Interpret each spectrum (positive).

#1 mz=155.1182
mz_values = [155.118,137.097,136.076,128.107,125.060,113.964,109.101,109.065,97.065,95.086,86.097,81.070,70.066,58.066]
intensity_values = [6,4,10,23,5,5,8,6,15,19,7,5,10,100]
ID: C8H15N2O+; most likely C8H14N2O as [M+H]+. No structure assigned. (p = 0.77). It comes off at 2.0 min.
Fragment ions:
  m/z 58.066 C3H8N+ (C5H7NO lost)
  m/z 70.066 C4H8N+ (C4H7NO lost)
  m/z 81.070 C6H9+ (C2H6N2O lost)
  m/z 86.097 C5H12N+ (C3H3NO lost)
  m/z 95.086 C7H11+ (CH4N2O lost)
  m/z 97.065 C6H9O+ (C2H6N2 lost)
  m/z 109.065 C7H9O+ (CH6N2 lost)
  m/z 128.107 C7H14NO+ (HCN lost)
  m/z 155.118 precursor

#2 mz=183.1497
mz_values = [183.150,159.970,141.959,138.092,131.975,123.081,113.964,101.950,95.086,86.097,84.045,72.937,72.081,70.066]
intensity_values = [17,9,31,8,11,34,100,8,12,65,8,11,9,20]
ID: Tentative composition C10H19N2O+. Much of the strong signal is not assigned to this ion. It comes off at 2.0 min.

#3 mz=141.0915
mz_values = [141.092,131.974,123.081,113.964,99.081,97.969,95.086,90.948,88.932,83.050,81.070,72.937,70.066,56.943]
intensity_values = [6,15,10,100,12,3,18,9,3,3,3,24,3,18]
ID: C8H13O2+; most likely C8H12O2 as [M+H]+. No structure assigned. Much of the strong signal is not assigned to this ion. It comes off at 2.0 min.

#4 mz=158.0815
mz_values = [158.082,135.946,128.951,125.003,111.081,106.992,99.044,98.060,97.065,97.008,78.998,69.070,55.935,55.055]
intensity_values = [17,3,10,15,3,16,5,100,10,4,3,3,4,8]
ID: C7H12NO3+; most likely C7H11NO3 as [M+H]+. No structure assigned. (p = 0.71). It comes off at 2.0 min.
Fragment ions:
  m/z 55.055 C4H7+
  m/z 97.065 C6H9O+ (CH3NO2 lost)
  m/z 98.060 C5H8NO+ (C2H4O2 lost)
  m/z 99.044 C5H7O2+ (C2H5NO lost)
  m/z 158.082 precursor

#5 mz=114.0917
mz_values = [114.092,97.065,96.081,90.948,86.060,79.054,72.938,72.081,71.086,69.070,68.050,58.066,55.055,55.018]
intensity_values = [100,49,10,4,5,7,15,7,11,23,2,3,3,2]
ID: C6H12NO+; most likely C6H11NO as [M+H]+. No structure assigned. (p = 0.89). It comes off at 2.1 min.
Fragment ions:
  m/z 55.018 C3H3O+ (C3H9N lost)
  m/z 55.055 C4H7+ (C2H5NO lost)
  m/z 58.066 C3H8N+ (C3H4O lost)
  m/z 68.050 C4H6N+ (C2H6O lost)
  m/z 69.070 C5H9+ (CH3NO lost)
  m/z 71.086 C5H11+ (HNCO lost)
  m/z 72.081 C4H10N+ (C2H2O lost)
  m/z 79.054 C6H7+ (H2O + NH3 lost)
  m/z 86.060 C4H8NO+ (C2H4 lost)
  m/z 96.081 C6H10N+ (H2O lost)
  m/z 97.065 C6H9O+ (NH3 lost)
  m/z 114.092 precursor

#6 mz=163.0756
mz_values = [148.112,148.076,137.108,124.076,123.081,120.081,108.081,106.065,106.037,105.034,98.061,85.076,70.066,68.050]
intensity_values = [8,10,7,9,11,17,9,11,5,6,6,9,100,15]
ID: By mass alone: 123.081 C8H11O+, 106.065 C7H8N+, 85.076 C4H9N2+, 70.066 C4H8N+, 68.050 C4H6N+. Possible markers: 70.066 (proline immonium). It comes off at 2.1 min.

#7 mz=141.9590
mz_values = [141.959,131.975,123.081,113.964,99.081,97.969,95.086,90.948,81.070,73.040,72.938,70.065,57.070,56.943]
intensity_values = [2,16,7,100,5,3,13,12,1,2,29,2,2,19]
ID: Reads as iron adduct ion (FeC3H4NO2+). (p = 0.97). It comes off at 2.2 min.

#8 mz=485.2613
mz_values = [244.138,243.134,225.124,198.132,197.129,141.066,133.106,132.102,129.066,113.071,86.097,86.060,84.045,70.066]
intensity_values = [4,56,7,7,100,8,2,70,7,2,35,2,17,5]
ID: Tentative composition C22H37N4O8+. Class: Carboxylic acids and derivatives. (p = 0.90). It comes off at 2.3 min.
Fragment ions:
  m/z 70.066 C4H8N+
  m/z 84.045 C4H6NO+
  m/z 86.097 C5H12N+
  m/z 129.066 C5H9N2O2+
  m/z 132.102 C6H14NO2+
  m/z 141.066 C6H9N2O2+
  m/z 197.129 C10H17N2O2+
  m/z 225.124 C11H17N2O3+
  m/z 243.134 C11H19N2O4+

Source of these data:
Source: Homo sapiens
Acquired on: Q Exactive
Preparation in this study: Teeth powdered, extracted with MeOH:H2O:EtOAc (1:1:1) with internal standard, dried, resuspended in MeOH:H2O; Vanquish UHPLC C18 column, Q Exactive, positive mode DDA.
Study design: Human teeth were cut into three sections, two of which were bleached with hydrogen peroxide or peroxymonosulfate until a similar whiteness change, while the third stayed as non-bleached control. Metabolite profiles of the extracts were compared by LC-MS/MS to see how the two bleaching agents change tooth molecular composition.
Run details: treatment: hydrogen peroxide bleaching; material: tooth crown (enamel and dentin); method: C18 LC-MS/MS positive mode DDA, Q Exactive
Study: phase 3 300 human teeth samples
